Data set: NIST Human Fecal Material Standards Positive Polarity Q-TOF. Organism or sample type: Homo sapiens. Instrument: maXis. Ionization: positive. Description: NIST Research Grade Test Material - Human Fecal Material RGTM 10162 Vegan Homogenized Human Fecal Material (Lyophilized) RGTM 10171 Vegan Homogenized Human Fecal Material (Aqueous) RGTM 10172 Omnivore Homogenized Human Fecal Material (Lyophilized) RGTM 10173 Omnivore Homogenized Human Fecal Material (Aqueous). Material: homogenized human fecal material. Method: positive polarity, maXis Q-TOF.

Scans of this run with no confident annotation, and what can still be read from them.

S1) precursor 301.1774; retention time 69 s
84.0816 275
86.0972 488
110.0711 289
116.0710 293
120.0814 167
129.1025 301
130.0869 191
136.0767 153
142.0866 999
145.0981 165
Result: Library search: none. No confident formula. By mass alone: 142.0866 C7H12NO2+, 130.0869 C6H12NO2+, 129.1025 C6H13N2O+, 116.0710 C5H10NO2+, 110.0711 C5H8N3+, 86.0972 C5H12N+.

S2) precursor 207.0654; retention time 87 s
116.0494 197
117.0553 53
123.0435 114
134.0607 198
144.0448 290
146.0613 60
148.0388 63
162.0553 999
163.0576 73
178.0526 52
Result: Reads as calcium adduct ion (CaC5H15N2O4+). Estimated probability 0.55.

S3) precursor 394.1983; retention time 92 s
84.0816 139 C5H10N+
120.0813 999
129.1026 227 C6H13N2O+
136.0752 567 C8H10NO+
137.0786 151
140.0712 163 C7H10NO2+
146.0602 152 C9H8NO+
148.0611 165 C5H10NO4+
219.1467 153
295.1299 154 C14H19N2O5+
Result: Ion formula probably C19H28N3O6+. Estimated probability 0.55.

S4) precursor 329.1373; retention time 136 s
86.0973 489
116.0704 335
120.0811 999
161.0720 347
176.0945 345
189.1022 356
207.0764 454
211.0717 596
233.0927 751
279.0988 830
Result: Reads as calcium adduct ion (CaC10H27NO8+). Estimated probability 0.52.

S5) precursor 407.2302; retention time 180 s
84.0449 125 C4H6NO+
86.0968 290 C5H12N+
120.0808 999
129.1022 133 C6H13N2O+
166.0868 198 C9H12NO2+
186.0923 122 C12H12NO+
196.1443 165 C10H18N3O+
197.1293 128 C10H17N2O2+
231.1134 317 C13H15N2O2+
249.1244 174 C13H17N2O3+
Result: [M+H]+ of C20H30N4O5; a weak lead is Gln-Leu-Phe, CC(C)CC(NC(=O)C(N)CCC(N)=O)C(=O)NC(Cc1ccccc1)C(=O)O or something close to it. Class: Polypeptides. Estimated probability 0.52.

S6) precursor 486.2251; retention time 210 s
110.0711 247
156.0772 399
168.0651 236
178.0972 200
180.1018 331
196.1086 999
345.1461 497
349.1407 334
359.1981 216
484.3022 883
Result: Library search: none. No confident formula. By mass alone: 156.0772 C6H10N3O2+, 110.0711 C5H8N3+.

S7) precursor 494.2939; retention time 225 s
180.1019 77 C10H14NO2+
301.1567 19
367.1301 25
396.3275 589 C27H42NO+
397.3310 188
398.3358 33
414.3377 999 C27H44NO2+
415.3412 312
416.3466 55
494.2947 165 C27H44NO5S+ (precursor)
Result: Ion C27H44NO5S+, likely [M+H]+ of C27H43NO5S; structure open. Estimated probability 0.81.

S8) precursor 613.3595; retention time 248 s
150.0916 128 C9H12NO+
168.1021 317 C9H14NO2+
180.1021 999 C10H14NO2+
181.1052 118
275.1760 161 C16H23N2O2+
293.1872 288 C16H25N2O3+
294.1894 65
301.1557 63 C17H21N2O3+
305.1861 53 C17H25N2O3+
319.1655 49 C17H23N2O4+
Result: Ion C33H49N4O7+, likely [M+H]+ of C33H48N4O7; structure open. Class: Tetrapyrroles and derivatives. Estimated probability 0.89.

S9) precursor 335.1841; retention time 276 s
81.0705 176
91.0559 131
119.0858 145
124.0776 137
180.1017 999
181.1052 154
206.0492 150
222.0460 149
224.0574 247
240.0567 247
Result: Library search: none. No confident formula. By mass alone: 119.0858 C9H11+, 81.0705 C6H9+.

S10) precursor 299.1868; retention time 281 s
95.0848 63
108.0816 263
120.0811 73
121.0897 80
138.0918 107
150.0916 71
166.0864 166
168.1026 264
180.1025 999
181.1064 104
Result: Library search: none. No confident formula. By mass alone: 150.0916 C9H12NO+, 138.0918 C8H12NO+, 108.0816 C7H10N+.

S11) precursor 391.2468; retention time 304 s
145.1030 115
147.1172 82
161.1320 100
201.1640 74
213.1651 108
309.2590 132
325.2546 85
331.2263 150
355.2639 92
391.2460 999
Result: Ion formula probably C21H36NaO5+.

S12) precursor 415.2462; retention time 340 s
81.0705 63 C6H9+
93.0709 56 C7H9+
133.1033 73
147.1168 57 C11H15+
149.1326 74 C11H17+
313.2137 221 C19H30NaO2+
314.2193 79
355.2243 188 C21H32NaO3+
413.2679 122
415.2471 999 C23H36NaO5+ (precursor)
Result: Ion C23H36NaO5+, likely [M+Na]+ of C23H36O5; structure open. A better scan would help confirm this. Estimated probability 0.79.
